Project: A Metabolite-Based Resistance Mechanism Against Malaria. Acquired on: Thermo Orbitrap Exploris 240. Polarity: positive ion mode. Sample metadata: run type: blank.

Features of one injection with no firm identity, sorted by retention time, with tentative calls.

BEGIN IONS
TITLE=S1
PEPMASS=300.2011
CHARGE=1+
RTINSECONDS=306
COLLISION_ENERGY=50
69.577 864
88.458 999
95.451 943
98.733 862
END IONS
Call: The ion is C12H30NO7+. A better scan would help confirm this. Some main peaks are unassigned, so the spectrum may be mixed.

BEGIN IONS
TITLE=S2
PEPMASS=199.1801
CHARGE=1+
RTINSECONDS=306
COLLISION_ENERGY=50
74.096 999 C4H12N+
87.719 168
100.076 350 C5H10NO+ loss of C6H13N
116.553 172
END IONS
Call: Ion C11H23N2O+, likely [M+H]+ of C11H22N2O; structure open. Class: Organic carbonic acids and derivatives. Estimated probability 0.89.
Possible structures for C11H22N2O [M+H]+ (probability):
  3-cyclohexyl-1,1-diethylurea, CCN(CC)C(=O)NC1CCCCC1, p=0.22
  other, p=0.78

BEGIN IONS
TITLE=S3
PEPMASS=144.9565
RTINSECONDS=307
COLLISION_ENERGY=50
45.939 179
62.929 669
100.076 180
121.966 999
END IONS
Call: Likely inorganic or metal-containing ion. A better scan would help confirm this. Estimated probability 0.78. The spectrum may be mixed.
